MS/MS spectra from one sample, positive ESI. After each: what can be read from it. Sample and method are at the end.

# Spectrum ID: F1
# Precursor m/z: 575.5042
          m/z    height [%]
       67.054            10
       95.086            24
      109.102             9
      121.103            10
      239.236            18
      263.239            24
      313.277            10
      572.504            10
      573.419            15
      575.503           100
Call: Best ion formula, uncertain: C37H67O4+. Observed at 669 s.

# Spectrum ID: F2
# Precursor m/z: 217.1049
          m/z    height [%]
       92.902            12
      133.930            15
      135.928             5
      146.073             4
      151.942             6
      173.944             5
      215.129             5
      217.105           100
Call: Reads as inorganic or metal-containing ion. A better scan would help confirm this. Observed at 680 s.

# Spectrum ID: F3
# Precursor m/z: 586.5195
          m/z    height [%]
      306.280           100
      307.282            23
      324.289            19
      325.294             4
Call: Ion C38H68NO3+, likely [M+H]+ of C38H67NO3; structure open. Likely class: Fatty Acyls. Observed at 684 s.
Candidates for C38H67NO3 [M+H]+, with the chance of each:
  CCCCCC=CCC=CCCCCCCCC(=O)NCCOC(=O)CCCCCCCC=CCC=CCCCCC (in silico) 0.17
  CCCCCC=CCC=CCCCCCCCC(=O)N(CCO)C(=O)CCCCCCCC=CCC=CCCCCC 0.14
  not listed 0.69
Peak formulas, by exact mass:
  306.280 C20H36NO+
  324.289 C20H38NO2+

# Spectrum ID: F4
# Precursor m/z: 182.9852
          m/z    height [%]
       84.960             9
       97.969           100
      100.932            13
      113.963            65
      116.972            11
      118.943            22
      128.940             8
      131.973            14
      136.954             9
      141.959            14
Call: Reads as inorganic or metal-containing ion. Observed at 806 s.

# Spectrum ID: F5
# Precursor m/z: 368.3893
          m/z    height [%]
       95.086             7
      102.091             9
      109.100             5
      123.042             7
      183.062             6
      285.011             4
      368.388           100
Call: Best ion formula, uncertain: C24H50NO+. Observed at 657 s.

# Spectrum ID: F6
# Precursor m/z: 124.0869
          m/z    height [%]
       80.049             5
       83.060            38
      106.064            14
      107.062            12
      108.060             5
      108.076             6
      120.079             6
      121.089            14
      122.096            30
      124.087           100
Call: Composition C6H10N3+; not identified further. Observed at 791 s.

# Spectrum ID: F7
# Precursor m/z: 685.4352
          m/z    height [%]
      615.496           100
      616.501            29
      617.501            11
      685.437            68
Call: Best ion formula, uncertain: C42H63NaO4P+. Another ion of the same compound would help confirm this. Some main peaks are unassigned, so the spectrum may be mixed. Observed at 727 s.

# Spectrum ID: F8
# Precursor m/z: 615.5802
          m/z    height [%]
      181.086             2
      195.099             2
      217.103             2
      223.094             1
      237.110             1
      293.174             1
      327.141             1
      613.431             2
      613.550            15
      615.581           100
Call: Composition C38H76N2NaO2+; not identified further. Another ion of the same compound would help confirm this. Observed at 704 s.

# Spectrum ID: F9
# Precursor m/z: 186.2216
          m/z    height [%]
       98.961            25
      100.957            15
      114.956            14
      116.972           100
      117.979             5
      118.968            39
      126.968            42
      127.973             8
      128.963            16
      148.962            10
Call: Best ion formula, uncertain: C12H28N+. This spectrum alone may not be enough to confirm it. Some main peaks are unassigned, so the spectrum may be mixed. Observed at 793 s.

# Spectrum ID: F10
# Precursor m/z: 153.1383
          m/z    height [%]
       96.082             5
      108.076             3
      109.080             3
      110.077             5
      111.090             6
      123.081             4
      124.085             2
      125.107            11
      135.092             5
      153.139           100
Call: Best ion formula, uncertain: C9H17N2+. A better scan would help confirm this. Observed at 788 s.

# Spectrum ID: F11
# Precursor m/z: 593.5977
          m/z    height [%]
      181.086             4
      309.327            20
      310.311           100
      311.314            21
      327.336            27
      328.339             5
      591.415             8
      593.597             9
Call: Best ion formula, uncertain: C38H77N2O2+. This spectrum alone may not be enough to confirm it. Observed at 706 s.
Candidates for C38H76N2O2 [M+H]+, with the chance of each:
  CCCCCCCCCCCCCCCCCC(=O)NCCNC(=O)CCCCCCCCCCCCCCCCC 0.41
  not listed 0.59
Peak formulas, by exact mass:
  309.327 C20H41N2+
  310.311 C20H40NO+
  327.336 C20H43N2O+
  593.597 precursor

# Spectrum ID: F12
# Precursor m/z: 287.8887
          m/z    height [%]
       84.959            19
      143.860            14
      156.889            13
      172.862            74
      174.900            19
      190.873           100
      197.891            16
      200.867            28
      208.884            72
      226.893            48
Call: Reads as inorganic or metal-containing ion. Observed at 806 s.

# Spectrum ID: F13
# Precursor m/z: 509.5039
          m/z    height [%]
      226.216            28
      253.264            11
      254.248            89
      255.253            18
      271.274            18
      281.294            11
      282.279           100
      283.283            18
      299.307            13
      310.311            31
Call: [M+H]+ of C32H64N2O2; a weak lead is N-[2-(tetradecanoylamino)ethyl]hexadecanamide, CCCCCCCCCCCCCCCC(=O)NCCNC(=O)CCCCCCCCCCCCC or something close to it. Observed at 670 s.
Candidates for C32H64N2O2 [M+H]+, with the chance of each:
  N-[2-(tetradecanoylamino)ethyl]hexadecanamide, CCCCCCCCCCCCCCCC(=O)NCCNC(=O)CCCCCCCCCCCCC 0.50
  not listed 0.50
Peak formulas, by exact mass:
  226.216 C14H28NO+
  253.264 C16H33N2+
  254.248 C16H32NO+
  271.274 C16H35N2O+
  281.294 C18H37N2+
  282.279 C18H36NO+
  299.307 C18H39N2O+
  310.311 C20H40NO+

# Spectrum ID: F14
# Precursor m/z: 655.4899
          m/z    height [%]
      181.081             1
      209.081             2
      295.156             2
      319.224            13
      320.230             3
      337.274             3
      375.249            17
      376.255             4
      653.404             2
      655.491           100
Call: Ion C39H68NaO6+, likely [M+Na]+ of C39H68O6; structure open. Observed at 651 s.
Peak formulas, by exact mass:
  209.081 C11H13O4+
  319.224 C18H32NaO3+
  337.274 C21H37O3+
  375.249 C21H36NaO4+
  655.491 precursor

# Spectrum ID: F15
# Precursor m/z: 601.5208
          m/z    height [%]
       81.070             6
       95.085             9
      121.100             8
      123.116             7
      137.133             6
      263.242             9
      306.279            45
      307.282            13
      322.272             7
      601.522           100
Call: Best ion formula, uncertain: C39H69O4+. A better scan would help confirm this. Observed at 636 s.

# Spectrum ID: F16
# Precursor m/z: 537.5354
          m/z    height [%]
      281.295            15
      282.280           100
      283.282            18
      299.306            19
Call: [M+H]+ of C34H68N2O2; a weak lead is N-[2-(hexadecanoylamino)ethyl]hexadecanamide, CCCCCCCCCCCCCCCC(=O)NCCNC(=O)CCCCCCCCCCCCCCC or something close to it. Likely class: Fatty Acyls. Observed at 718 s.
Candidates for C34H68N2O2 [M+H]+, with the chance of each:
  N-[2-(hexadecanoylamino)ethyl]hexadecanamide, CCCCCCCCCCCCCCCC(=O)NCCNC(=O)CCCCCCCCCCCCCCC 0.68
  not listed 0.32
Peak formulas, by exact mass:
  281.295 C18H37N2+
  282.280 C18H36NO+
  299.306 C18H39N2O+

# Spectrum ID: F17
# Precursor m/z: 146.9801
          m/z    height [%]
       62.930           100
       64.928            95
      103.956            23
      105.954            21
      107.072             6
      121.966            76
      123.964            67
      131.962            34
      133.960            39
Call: Reads as inorganic or metal-containing ion. Observed at 791 s.

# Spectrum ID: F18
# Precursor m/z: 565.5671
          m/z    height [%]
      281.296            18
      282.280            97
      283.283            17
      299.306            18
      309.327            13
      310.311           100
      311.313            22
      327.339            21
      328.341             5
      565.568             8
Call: [M+H]+ of C36H72N2O2; a weak lead is N-[2-(hexadecanoylamino)ethyl]octadecanamide, CCCCCCCCCCCCCCCCCC(=O)NCCNC(=O)CCCCCCCCCCCCCCC or something close to it. Observed at 783 s.
Candidates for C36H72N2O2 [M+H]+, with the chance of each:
  N-[2-(hexadecanoylamino)ethyl]octadecanamide, CCCCCCCCCCCCCCCCCC(=O)NCCNC(=O)CCCCCCCCCCCCCCC 0.43
  not listed 0.57
Peak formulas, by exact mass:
  281.296 C18H37N2+
  282.280 C18H36NO+
  299.306 C18H39N2O+
  309.327 C20H41N2+
  310.311 C20H40NO+
  565.568 precursor

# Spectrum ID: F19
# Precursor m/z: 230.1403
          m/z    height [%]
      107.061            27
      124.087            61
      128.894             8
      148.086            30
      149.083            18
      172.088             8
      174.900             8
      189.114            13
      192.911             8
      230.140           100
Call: Best ion formula, uncertain: C12H16N5+. A better scan would help confirm this. Observed at 798 s.
Peak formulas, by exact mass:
  107.061 C6H7N2+
  124.087 C6H10N3+
  148.086 C8H10N3+ (loss of C4H6N2)
  149.083 C7H9N4+ (loss of C5H7N)
  189.114 C10H13N4+ (loss of C2H3N)
  230.140 precursor

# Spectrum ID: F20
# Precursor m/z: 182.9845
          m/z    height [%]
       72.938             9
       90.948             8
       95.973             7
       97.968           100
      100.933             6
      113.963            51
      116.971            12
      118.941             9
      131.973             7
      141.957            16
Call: Reads as inorganic or metal-containing ion. Observed at 839 s.

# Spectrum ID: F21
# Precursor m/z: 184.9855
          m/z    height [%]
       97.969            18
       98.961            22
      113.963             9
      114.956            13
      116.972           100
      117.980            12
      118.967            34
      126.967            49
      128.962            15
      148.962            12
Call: Reads as inorganic or metal-containing ion. Observed at 795 s.

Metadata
Source given for the study: food metagenome
Instrument: maXis
Preparation in this study: Ethanol extraction; C18 reversed-phase UPLC with Bruker maXis Impact QTOF mass spectrometry.
Method: C18 RP-UPLC, Bruker maXis Impact QTOF
Material: food
Extract: ethanol
Dataset: ONR - Human Diet - QTOF
